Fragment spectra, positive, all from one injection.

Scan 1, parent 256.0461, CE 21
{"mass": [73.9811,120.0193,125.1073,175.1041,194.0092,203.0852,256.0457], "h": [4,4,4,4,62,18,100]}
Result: Composition C11H14NO2S2+; not identified further. This scan alone may not settle the call. The spectrum may be mixed. Retention time: 1365 s.
Peak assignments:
  m/z 256.0457 C11H14NO2S2+ (precursor)
  m/z 194.0092 C9H8NS2+ (C2H6O2 lost)

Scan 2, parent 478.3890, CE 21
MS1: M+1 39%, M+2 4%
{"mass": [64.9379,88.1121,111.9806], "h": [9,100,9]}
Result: Tentative composition C29H52NO4+. Likely class: Steroids and steroid derivatives. Retention time: 1365 s.
Peak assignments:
  m/z 88.1121 C5H14N+

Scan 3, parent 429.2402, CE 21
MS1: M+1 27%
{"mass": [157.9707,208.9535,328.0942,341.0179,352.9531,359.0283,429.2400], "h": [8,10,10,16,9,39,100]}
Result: Likely siloxane background ion. This scan alone may not settle the call. Retention time: 1366 s.

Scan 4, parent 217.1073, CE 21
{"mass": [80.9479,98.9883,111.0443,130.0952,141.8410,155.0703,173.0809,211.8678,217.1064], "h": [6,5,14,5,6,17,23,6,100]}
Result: Tentative composition C10H17O5+. This spectrum alone may not be enough to confirm it. Retention time: 1366 s.
Candidates, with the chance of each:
  bis(2-hydroxyethyl) hexanedioate, O=C(CCCCC(=O)OCCO)OCCO as [M+H-H2O]+ 0.10
  Lactone G (AA-DEG), O=C1CCCCC(=O)OCCOCCO1 as [M+H]+ 0.10
  6-[2-(2-hydroxyethoxy)ethoxy]-6-oxohexanoic acid, O=C(O)CCCCC(=O)OCCOCCO as [M+H-H2O]+ 0.07
  not listed 0.73
Peak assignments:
  m/z 217.1064 C10H17O5+ (precursor)
  m/z 173.0809 C8H13O4+ (C2H4O lost)
  m/z 155.0703 C8H11O3+ (C2H6O2 lost)
  m/z 111.0443 C6H7O2+

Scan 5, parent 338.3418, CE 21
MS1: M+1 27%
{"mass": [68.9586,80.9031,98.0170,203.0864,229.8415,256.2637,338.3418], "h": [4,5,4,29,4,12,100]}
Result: Tentative composition C22H44NO+. This scan alone may not settle the call. Retention time: 1366 s.

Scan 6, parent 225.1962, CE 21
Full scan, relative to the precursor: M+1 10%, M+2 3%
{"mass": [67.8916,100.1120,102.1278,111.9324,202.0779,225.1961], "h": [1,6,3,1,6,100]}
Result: Likely formula C13H24N2O ([M+H]+, ion C13H25N2O+). Retention time: 1367 s.
Candidates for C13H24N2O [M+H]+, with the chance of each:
  Dicyclohexylurea, O=C(NC1CCCCC1)NC1CCCCC1 0.36
  not listed 0.64
Peak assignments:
  m/z 225.1961 C13H25N2O+ (precursor)
  m/z 102.1278 C6H16N+
  m/z 100.1120 C6H14N+

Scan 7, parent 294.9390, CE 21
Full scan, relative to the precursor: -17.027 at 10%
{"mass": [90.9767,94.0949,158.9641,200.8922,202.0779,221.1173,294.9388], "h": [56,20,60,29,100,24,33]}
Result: Probably not a sample metabolite as such: salt cluster ion, C4O4F6Na3+. Retention time: 1367 s.

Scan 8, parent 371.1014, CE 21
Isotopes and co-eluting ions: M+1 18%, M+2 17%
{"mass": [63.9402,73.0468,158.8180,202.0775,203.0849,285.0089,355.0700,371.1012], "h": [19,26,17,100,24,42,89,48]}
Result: Likely siloxane background ion. Retention time: 1368 s.

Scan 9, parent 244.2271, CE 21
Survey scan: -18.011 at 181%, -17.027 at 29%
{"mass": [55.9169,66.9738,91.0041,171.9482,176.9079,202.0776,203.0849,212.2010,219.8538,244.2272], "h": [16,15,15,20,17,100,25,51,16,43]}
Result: Composition C14H30NO2+; not identified further. This scan alone may not settle the call. Much of the strong signal is not assigned to this ion. Retention time: 1368 s.

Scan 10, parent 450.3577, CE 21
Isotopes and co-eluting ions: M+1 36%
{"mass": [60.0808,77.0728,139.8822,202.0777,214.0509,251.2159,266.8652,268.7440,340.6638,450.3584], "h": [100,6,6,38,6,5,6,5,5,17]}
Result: Composition C27H48NO4+; not identified further. This scan alone may not settle the call. Retention time: 1368 s.
Peak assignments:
  m/z 450.3584 C27H48NO4+ (precursor)
  m/z 60.0808 C3H10N+

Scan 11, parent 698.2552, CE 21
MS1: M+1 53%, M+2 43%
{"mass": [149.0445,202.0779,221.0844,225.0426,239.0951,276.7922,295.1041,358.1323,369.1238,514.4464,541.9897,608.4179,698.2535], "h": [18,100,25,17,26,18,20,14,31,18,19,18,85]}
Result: Likely siloxane background ion. This scan alone may not settle the call. Retention time: 1369 s.

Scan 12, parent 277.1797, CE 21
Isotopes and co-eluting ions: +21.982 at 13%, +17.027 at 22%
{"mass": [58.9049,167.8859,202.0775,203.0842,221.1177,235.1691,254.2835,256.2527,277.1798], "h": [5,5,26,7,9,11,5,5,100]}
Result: Composition C17H25O3+; not identified further. This scan alone may not settle the call. Retention time: 1369 s.

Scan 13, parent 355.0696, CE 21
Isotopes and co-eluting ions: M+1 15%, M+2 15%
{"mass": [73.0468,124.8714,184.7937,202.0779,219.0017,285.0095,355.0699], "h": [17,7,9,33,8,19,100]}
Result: Likely siloxane background ion. This scan alone may not settle the call. Retention time: 1369 s.

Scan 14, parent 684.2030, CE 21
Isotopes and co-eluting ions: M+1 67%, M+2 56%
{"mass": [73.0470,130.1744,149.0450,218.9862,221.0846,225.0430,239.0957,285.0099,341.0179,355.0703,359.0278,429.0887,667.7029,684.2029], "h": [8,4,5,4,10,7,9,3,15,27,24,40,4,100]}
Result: Likely siloxane background ion. Retention time: 1369 s.

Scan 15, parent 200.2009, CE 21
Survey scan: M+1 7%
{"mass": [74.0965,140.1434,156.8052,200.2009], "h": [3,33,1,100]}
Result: Likely formula C12H25NO ([M+H]+, ion C12H26NO+). Retention time: 1369 s.
Peak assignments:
  m/z 200.2009 C12H26NO+ (precursor)
  m/z 140.1434 C9H18N+ (C3H8O lost)
  m/z 74.0965 C4H12N+

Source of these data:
Sample origin: Homo sapiens; human cytomegalovirus
Instrument: Thermo Orbitrap Exploris 240
Preparation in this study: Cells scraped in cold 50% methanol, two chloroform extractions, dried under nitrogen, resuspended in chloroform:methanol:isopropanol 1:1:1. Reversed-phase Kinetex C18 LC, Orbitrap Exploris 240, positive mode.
Time: 72 hours post infection
Strain: primary human foreskin fibroblasts (HFF)
Material: cultured primary fibroblast cells
Treatment: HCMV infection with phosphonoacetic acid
Dose: 100 ug/mL
Method: positive mode, reversed phase C18
Project: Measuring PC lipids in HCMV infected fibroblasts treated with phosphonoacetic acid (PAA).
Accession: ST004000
